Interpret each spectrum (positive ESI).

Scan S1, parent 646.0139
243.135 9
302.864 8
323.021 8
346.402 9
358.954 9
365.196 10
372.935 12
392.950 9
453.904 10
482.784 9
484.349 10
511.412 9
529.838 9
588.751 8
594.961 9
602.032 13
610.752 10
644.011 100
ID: Likely inorganic or metal-containing ion. RT 138 s.

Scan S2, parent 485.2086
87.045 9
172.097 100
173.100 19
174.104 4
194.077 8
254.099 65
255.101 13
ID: Best ion formula, uncertain: C20H34N2NaO10+. RT 179 s.

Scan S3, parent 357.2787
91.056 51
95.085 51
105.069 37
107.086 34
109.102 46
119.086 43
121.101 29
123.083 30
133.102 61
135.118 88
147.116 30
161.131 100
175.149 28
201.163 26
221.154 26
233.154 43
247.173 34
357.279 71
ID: Assigned ions: 233.154 C15H21O2+, 135.118 C10H15+, 133.102 C10H13+, 119.086 C9H11+, 109.102 C8H13+, 95.085 C7H11+. Composition C24H37O2+; not identified further. RT 326 s.

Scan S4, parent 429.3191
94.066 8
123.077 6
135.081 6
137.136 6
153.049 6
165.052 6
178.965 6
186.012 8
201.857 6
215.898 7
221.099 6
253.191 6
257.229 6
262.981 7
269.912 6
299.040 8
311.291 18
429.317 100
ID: Fragments with one fitting formula: 135.081 C9H11O+. RT 453 s.

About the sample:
Source: Rattus norvegicus
Instrument: maXis
Preparation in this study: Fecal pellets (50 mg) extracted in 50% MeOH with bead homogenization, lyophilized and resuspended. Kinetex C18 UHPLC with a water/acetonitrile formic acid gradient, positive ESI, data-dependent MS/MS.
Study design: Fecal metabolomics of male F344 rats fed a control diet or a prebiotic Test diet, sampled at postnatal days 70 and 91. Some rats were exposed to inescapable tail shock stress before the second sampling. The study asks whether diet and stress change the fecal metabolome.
Material: feces
Method: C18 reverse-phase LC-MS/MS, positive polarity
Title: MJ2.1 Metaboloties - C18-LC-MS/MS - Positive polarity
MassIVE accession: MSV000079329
